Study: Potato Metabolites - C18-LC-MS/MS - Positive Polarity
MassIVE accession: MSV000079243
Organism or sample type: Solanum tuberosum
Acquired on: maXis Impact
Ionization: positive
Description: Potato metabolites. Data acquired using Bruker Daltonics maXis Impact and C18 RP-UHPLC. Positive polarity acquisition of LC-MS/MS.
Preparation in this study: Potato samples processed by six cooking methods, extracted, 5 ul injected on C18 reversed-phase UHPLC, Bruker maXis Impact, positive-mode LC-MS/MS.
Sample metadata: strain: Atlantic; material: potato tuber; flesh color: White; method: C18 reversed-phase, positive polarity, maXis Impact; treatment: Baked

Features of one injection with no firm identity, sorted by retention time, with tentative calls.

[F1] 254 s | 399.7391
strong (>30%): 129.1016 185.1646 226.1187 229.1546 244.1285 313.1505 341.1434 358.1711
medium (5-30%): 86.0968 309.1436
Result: Fragments with one fitting formula: 86.0968 C5H12N+. Commonly read as 86.0968 (leucine or isoleucine immonium), though other structures fit. No confident formula. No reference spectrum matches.

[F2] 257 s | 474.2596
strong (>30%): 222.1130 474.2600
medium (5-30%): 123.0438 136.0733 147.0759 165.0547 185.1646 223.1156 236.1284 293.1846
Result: Likely Di-dihydrocaffeoyl spermidine, O=C(CCc1ccc(O)c(O)c1)NCCCCNCCCNC(=O)CCc1ccc(O)c(O)c1 (C25H35N3O6, [M+H]+). Class: Phenols. Confidence 0.76.
Ranked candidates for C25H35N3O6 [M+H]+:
- Di-dihydrocaffeoyl spermidine, O=C(CCc1ccc(O)c(O)c1)NCCCCNCCCNC(=O)CCc1ccc(O)c(O)c1 (76%)
- NCCCCN(CCCNC(=O)CCc1ccc(O)c(O)c1)C(=O)CCc1ccc(O)c(O)c1 (6%)
- NCCCNCCCCN(C(=O)CCc1ccc(O)c(O)c1)C(=O)CCc1ccc(O)c(O)c1 (3%)
- NCCCN(CCCCNC(=O)CCc1ccc(O)c(O)c1)C(=O)CCc1ccc(O)c(O)c1 (3%)
- other (12%)
Assigned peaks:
- m/z 123.0438 C7H7O2+
- m/z 147.0759 C5H11N2O3+
- m/z 165.0547 C9H9O3+
- m/z 185.1646 C10H21N2O+
- m/z 222.1130 C12H16NO3+
- m/z 236.1284 C13H18NO3+
- m/z 293.1846 C16H25N2O3+
- m/z 474.2600 precursor

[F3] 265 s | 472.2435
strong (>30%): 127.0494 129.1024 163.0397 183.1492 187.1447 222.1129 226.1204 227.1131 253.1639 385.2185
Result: [M+H]+ of C25H33N3O6; best candidate, uncertain: O=C(C=Cc1ccc(O)c(O)c1)NCCCCNCCCNC(=O)CCc1ccc(O)c(O)c1. This scan alone may not settle the call. Confidence 0.54.
Ranked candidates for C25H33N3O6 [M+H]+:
- O=C(C=Cc1ccc(O)c(O)c1)NCCCCNCCCNC(=O)CCc1ccc(O)c(O)c1 (54%)
- other (46%)
Assigned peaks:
- m/z 127.0494 C5H7N2O2+
- m/z 163.0397 C9H7O3+
- m/z 183.1492 C10H19N2O+
- m/z 187.1447 C9H19N2O2+
- m/z 222.1129 C12H16NO3+
- m/z 253.1639 C11H25O6+

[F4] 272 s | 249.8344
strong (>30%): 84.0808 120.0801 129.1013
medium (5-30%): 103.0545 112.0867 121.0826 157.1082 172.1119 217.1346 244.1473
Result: No confident formula. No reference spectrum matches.

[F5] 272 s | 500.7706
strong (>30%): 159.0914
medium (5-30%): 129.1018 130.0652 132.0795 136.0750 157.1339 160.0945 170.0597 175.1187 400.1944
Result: Fragments with one fitting formula: 130.0652 C9H8N+. No confident formula. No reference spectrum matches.

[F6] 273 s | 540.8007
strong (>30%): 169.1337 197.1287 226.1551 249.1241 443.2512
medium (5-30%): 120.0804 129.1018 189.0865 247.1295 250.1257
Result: No confident formula. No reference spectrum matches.

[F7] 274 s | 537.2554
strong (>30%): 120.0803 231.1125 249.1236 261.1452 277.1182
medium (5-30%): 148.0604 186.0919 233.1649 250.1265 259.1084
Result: Ion C25H37N4O9+, likely [M+H]+ of C25H36N4O9; structure open. This scan alone may not settle the call. Confidence 0.72.
Assigned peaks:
- m/z 148.0604 C5H10NO4+
- m/z 186.0919 C12H12NO+
- m/z 231.1125 C13H15N2O2+
- m/z 233.1649 C14H21N2O+
- m/z 249.1236 C13H17N2O3+
- m/z 259.1084 C14H15N2O3+
- m/z 261.1452 C11H21N2O5+
- m/z 277.1182 C14H17N2O4+

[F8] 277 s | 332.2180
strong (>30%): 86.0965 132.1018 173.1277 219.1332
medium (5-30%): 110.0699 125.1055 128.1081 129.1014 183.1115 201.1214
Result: Fragments with one fitting formula: 128.1081 C7H14NO+, 86.0965 C5H12N+. Commonly read as 86.0965 (leucine or isoleucine immonium), though other structures fit. Formula candidates: C15H30N3O5+ (73% of fragment height). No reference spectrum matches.

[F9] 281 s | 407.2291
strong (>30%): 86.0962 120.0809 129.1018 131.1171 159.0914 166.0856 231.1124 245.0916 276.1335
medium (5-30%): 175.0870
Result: Ion C20H31N4O5+, likely [M+H]+ of C20H30N4O5; structure open. Confidence 0.96.
Ranked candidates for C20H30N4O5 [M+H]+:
- Leu-Gln-Phe, CC(C)CC(N)C(=O)NC(CCC(N)=O)C(=O)NC(Cc1ccccc1)C(=O)O (7%)
- Ile-Gln-Phe, CCC(C)C(N)C(=O)NC(CCC(N)=O)C(=O)NC(Cc1ccccc1)C(=O)O (7%)
- other (86%)
Assigned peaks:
- m/z 86.0962 C5H12N+
- m/z 131.1171 C6H15N2O+
- m/z 159.0914 C10H11N2+
- m/z 166.0856 C9H12NO2+
- m/z 175.0870 C10H11N2O+
- m/z 231.1124 C13H15N2O2+
- m/z 245.0916 C13H13N2O3+
- m/z 276.1335 C14H18N3O3+

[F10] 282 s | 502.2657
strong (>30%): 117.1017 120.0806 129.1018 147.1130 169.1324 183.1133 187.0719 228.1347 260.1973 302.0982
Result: Fragments with one fitting formula: 117.1017 C5H13N2O+. No confident formula. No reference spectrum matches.

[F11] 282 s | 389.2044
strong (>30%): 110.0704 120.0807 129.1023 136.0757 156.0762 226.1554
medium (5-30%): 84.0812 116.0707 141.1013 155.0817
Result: Fragments with one fitting formula: 116.0707 C5H10NO2+, 84.0812 C5H10N+. Commonly read as 84.0812 (lysine or pipecolate immonium), though other structures fit. No confident formula. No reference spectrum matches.

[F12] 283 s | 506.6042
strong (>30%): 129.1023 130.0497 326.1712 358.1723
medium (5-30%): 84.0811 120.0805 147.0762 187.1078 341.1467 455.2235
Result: Fragments with one fitting formula: 130.0497 C5H8NO3+, 84.0811 C5H10N+. Commonly read as 84.0811 (lysine or pipecolate immonium), though other structures fit. No confident formula. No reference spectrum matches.

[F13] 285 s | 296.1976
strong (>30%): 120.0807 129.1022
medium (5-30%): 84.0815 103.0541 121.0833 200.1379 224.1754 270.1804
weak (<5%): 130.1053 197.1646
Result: Formula candidates: C15H26N3O3+ (88% of fragment height). If C15H26N3O3+: fragment formulas: 270.1804 C13H24N3O3+, 224.1754 C12H22N3O+, 200.1379 C9H18N3O2+, 197.1646 C11H21N2O+, 103.0541 C8H7+, 84.0815 C5H10N+. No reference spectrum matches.

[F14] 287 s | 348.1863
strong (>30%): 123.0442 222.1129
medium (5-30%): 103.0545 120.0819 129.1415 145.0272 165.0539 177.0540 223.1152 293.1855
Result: Fragments with one fitting formula: 103.0545 C8H7+. No confident formula. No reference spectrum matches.

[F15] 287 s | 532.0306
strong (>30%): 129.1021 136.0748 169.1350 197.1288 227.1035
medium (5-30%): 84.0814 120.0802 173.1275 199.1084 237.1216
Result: Fragments with one fitting formula: 169.1350 C9H17N2O+, 84.0814 C5H10N+. Commonly read as 84.0814 (lysine or pipecolate immonium), though other structures fit. No confident formula. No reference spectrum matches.

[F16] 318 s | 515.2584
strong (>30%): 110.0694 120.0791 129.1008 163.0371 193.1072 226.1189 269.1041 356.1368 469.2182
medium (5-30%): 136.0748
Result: Precursor loses C2H6O to 469.2182. No confident formula. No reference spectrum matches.

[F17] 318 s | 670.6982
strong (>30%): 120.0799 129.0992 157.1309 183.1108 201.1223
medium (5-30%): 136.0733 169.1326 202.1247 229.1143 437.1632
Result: No confident formula. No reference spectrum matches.

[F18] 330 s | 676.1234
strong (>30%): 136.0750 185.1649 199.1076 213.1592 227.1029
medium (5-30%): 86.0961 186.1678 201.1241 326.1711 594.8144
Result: Fragments with one fitting formula: 86.0961 C5H12N+. Commonly read as 86.0961 (leucine or isoleucine immonium), though other structures fit. No confident formula. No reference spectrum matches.

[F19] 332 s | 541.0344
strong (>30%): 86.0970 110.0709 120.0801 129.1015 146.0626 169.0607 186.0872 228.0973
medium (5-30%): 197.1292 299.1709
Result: Fragments with one fitting formula: 86.0970 C5H12N+. Commonly read as 86.0970 (leucine or isoleucine immonium), though other structures fit. No confident formula. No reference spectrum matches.

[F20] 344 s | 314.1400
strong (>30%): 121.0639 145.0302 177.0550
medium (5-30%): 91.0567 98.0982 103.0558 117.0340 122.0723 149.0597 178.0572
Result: Composition C18H20NO4+; not identified further. Some main peaks are unassigned, so the spectrum may be mixed.

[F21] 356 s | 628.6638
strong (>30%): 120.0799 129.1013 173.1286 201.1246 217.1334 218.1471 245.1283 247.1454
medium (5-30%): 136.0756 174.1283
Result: Fragments with one fitting formula: 174.1283 C12H16N+. No confident formula. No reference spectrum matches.

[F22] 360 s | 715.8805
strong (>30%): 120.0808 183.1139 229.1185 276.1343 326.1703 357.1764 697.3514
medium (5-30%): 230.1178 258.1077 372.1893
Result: No confident formula. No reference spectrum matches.

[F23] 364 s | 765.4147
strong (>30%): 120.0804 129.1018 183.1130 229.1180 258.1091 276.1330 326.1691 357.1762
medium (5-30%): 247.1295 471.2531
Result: No confident formula. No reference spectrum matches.

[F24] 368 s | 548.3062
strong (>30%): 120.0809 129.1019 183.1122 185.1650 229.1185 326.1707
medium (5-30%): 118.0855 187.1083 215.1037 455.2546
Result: Fragments with one fitting formula: 118.0855 C5H12NO2+. No confident formula. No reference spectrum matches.

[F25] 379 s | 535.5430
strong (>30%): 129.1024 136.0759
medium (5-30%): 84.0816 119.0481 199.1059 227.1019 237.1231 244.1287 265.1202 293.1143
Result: Fragments with one fitting formula: 84.0816 C5H10N+. Commonly read as 84.0816 (lysine or pipecolate immonium), though other structures fit. No confident formula. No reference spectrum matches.

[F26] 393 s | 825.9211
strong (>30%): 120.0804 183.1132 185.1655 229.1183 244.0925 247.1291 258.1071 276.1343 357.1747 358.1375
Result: No confident formula. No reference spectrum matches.

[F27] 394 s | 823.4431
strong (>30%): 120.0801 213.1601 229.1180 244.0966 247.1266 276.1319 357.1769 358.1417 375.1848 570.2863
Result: No confident formula. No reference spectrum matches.

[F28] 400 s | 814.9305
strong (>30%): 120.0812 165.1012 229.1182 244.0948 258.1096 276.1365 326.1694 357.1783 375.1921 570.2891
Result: No confident formula. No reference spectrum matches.

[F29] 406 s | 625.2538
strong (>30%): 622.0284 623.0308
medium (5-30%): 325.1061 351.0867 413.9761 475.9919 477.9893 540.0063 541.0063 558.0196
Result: Composition C36H37N2O8+; not identified further. Some main peaks are unassigned, so the spectrum may be mixed.

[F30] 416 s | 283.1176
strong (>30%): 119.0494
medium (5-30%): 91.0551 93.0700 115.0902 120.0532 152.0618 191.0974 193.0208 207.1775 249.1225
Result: Fragments with one fitting formula: 93.0700 C7H9+, 91.0551 C7H7+. Commonly read as 91.0551 (benzyl or tropylium), though other structures fit. No confident formula. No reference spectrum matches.

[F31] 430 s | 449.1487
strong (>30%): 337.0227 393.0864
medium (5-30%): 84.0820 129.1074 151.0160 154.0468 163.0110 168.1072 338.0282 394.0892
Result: Precursor loses C4H8 to 393.0864. Fragments with one fitting formula: 84.0820 C5H10N+. No confident formula. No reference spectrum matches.

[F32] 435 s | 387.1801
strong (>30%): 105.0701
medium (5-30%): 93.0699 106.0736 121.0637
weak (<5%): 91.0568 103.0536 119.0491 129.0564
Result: [M+H]+ of C22H26O6; best candidate, uncertain: Cc1ccc(C2OC3COC(c4ccc(C)cc4)OC3C(C(O)CO)O2)cc1. Confidence 0.50.
Ranked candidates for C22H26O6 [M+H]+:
- Cc1ccc(C2OC3COC(c4ccc(C)cc4)OC3C(C(O)CO)O2)cc1 (50%)
- Cc1ccc(C2OCC(C3OC(c4ccc(C)cc4)OC3C(O)CO)O2)cc1 (5%)
- Cc1ccc(C2OCC(C(O)C(O)C3COC(c4ccc(C)cc4)O3)O2)cc1 (4%)
- other (41%)
Assigned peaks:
- m/z 93.0699 C7H9+
- m/z 105.0701 C8H9+
- m/z 119.0491 C8H7O+
- m/z 121.0637 C8H9O+

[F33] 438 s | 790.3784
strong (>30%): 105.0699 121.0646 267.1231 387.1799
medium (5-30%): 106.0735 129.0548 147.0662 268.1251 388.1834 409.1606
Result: Best ion formula, uncertain: C44H56NO12+. Another ion of the same compound would help confirm this. Confidence 0.67.
Assigned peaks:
- m/z 105.0699 C8H9+
- m/z 121.0646 C8H9O+
- m/z 129.0548 C6H9O3+
- m/z 147.0662 C6H11O4+
- m/z 267.1231 C14H19O5+
- m/z 387.1799 C22H27O6+
- m/z 409.1606 C31H21O+

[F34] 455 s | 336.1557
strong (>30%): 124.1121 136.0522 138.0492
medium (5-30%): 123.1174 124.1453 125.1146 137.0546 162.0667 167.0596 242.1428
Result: Best ion formula, uncertain: C16H22N3O5+. The call may need more than this one scan. Confidence 0.64.
Assigned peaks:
- m/z 123.1174 C9H15+
- m/z 124.1121 C8H14N+
- m/z 162.0667 C8H8N3O+
- m/z 167.0596 C11H7N2+
